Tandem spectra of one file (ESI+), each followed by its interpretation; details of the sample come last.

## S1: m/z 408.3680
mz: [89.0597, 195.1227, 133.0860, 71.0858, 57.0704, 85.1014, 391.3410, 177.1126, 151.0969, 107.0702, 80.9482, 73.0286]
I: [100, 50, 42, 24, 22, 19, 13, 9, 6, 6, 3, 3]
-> [M+NH4]+ of C22H46O5; a weak lead is 2-[2-[2-(2-tetradecoxyethoxy)ethoxy]ethoxy]ethanol, CCCCCCCCCCCCCCOCCOCCOCCOCCO or something close to it. Likely class: Organooxygen compounds. Estimated probability 0.69. Retention 5.4 min.
Ranked candidates for C22H46O5 [M+NH4]+: 2-[2-[2-(2-tetradecoxyethoxy)ethoxy]ethoxy]ethanol, CCCCCCCCCCCCCCOCCOCCOCCOCCO, p=69%; not listed, p=31%
Peaks: 57.0704 C4H9+; 71.0858 C5H11+; 85.1014 C6H13+; 107.0702 C4H11O3+; 151.0969 C6H15O4+; 195.1227 C8H19O5+; 391.3410 C22H47O5+ (NH3 lost)

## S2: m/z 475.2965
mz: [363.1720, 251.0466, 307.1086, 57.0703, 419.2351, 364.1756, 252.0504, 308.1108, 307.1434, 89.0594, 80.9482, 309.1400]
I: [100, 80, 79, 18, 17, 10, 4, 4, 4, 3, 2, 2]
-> Ion C28H44O4P+, likely [M+H]+ of C28H43O4P; structure open. Likely class: Organic phosphoric acids and derivatives. Estimated probability 0.90. Retention 5.5 min.
Ranked candidates for C28H43O4P [M+H]+: bis(2,4-ditert-butylphenyl) hydrogen phosphate, CC(C)(C)c1ccc(OP(=O)(O)Oc2ccc(C(C)(C)C)cc2C(C)(C)C)c(C(C)(C)C)c1, p=30%; bis(2,6-ditert-butylphenyl) hydrogen phosphate, CC(C)(C)c1cccc(C(C)(C)C)c1OP(=O)(O)Oc1c(C(C)(C)C)cccc1C(C)(C)C, p=7%; CC(C)(C)CC(C)(C)c1ccc(OP(=O)(O)Oc2ccc(C(C)(C)CC(C)(C)C)cc2)cc1, p=4%; bis(3,5-ditert-butylphenyl) hydrogen phosphate, CC(C)(C)c1cc(OP(=O)(O)Oc2cc(C(C)(C)C)cc(C(C)(C)C)c2)cc(C(C)(C)C)c1, p=3%; not listed, p=56%
Peaks: 57.0703 C4H9+; 251.0466 C12H12O4P+; 307.1086 C16H20O4P+; 363.1720 C20H28O4P+; 419.2351 C24H36O4P+ (C4H8 lost)

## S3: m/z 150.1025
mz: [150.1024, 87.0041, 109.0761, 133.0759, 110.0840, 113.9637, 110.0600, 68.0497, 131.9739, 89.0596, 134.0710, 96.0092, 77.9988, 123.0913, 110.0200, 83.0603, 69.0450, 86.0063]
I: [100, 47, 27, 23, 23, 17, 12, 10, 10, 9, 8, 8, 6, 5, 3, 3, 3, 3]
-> Composition C8H12N3+; not identified further. A better scan would help confirm this. Retention 5.5 min.

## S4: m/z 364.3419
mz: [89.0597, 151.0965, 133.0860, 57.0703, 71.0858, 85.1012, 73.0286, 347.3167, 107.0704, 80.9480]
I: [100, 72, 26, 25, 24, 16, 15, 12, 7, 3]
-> [M+NH4]+ of C20H42O4; a weak lead is 2-[2-(2-tetradecoxyethoxy)ethoxy]ethanol, CCCCCCCCCCCCCCOCCOCCOCCO or something close to it. Estimated probability 0.59. Retention 5.5 min.
Ranked candidates for C20H42O4 [M+NH4]+: 2-[2-(2-tetradecoxyethoxy)ethoxy]ethanol, CCCCCCCCCCCCCCOCCOCCOCCO, p=59%; not listed, p=41%
Peaks: 57.0703 C4H9+; 71.0858 C5H11+; 73.0286 C3H5O2+; 85.1012 C6H13+; 107.0704 C4H11O3+; 151.0965 C6H15O4+; 347.3167 C20H43O4+ (NH3 lost)

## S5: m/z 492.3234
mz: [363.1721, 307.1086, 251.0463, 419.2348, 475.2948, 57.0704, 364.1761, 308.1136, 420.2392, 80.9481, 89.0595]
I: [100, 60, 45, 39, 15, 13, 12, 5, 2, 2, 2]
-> [M+NH4]+ of C28H43O4P; best candidate, uncertain: bis(2,4-ditert-butylphenyl) hydrogen phosphate, CC(C)(C)c1ccc(OP(=O)(O)Oc2ccc(C(C)(C)C)cc2C(C)(C)C)c(C(C)(C)C)c1. Estimated probability 0.64. Retention 5.5 min.
Ranked candidates for C28H43O4P [M+NH4]+: bis(2,4-ditert-butylphenyl) hydrogen phosphate, CC(C)(C)c1ccc(OP(=O)(O)Oc2ccc(C(C)(C)C)cc2C(C)(C)C)c(C(C)(C)C)c1, p=64%; bis(2,6-ditert-butylphenyl) hydrogen phosphate, CC(C)(C)c1cccc(C(C)(C)C)c1OP(=O)(O)Oc1c(C(C)(C)C)cccc1C(C)(C)C, p=4%; bis(3,5-ditert-butylphenyl) hydrogen phosphate, CC(C)(C)c1cc(OP(=O)(O)Oc2cc(C(C)(C)C)cc(C(C)(C)C)c2)cc(C(C)(C)C)c1, p=3%; not listed, p=29%
Peaks: 57.0704 C4H9+; 251.0463 C12H12O4P+; 307.1086 C16H20O4P+; 363.1721 C20H28O4P+; 419.2348 C24H36O4P+ (C4H11N lost)

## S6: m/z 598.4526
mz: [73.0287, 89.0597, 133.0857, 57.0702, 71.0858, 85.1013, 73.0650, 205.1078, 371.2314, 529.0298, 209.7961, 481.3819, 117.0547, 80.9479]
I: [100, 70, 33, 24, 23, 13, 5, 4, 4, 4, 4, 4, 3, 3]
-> Best ion formula, uncertain: C30H64NO10+. Estimated probability 0.60. Retention 5.4 min.
Ranked candidates for C30H60O10 [M+NH4]+: CCCCCCCCCCCCCC(=O)OCCOCCOCCOCCOCCOCCOCCOCCO, p=16%; CCCCCCCCCCCCOCCOCCOCCOCCOCCOCCOCCOCCOC(C)=O, p=3%; not listed, p=81%
Peaks: 57.0702 C4H9+; 71.0858 C5H11+; 73.0287 C3H5O2+; 73.0650 C4H9O+; 85.1013 C6H13+; 89.0597 C4H9O2+; 133.0857 C6H13O3+; 205.1078 C9H17O5+

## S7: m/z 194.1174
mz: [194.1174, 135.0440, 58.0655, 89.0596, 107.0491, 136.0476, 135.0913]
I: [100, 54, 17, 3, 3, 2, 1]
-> Ion C11H16NO2+, likely [M]+ of C11H16NO2; structure open. Estimated probability 0.88. Retention 5.4 min.
Ranked candidates for C11H16NO2 [M]+: (4-carboxyphenyl)methyl-trimethylazanium, C[N+](C)(C)Cc1ccc(C(=O)O)cc1, p=57%; (3-carboxyphenyl)methyl-trimethylazanium, C[N+](C)(C)Cc1cccc(C(=O)O)c1, p=6%; not listed, p=37%
Peaks: 58.0655 C3H8N+; 107.0491 C7H7O+ (C4H9NO lost); 135.0440 C8H7O2+ (C3H9N lost); 194.1174 C11H16NO2+ precursor

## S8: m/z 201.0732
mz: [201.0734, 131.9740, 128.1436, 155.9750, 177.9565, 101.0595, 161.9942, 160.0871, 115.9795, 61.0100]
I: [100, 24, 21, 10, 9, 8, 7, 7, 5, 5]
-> Likely inorganic or metal-containing ion. A better scan would help confirm this. Estimated probability 0.78. Retention 5.5 min.

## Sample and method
Acquired on: Q Exactive
Run type: blank
Method: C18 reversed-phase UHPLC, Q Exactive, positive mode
Title: EMP 500 Metabolomics
MassIVE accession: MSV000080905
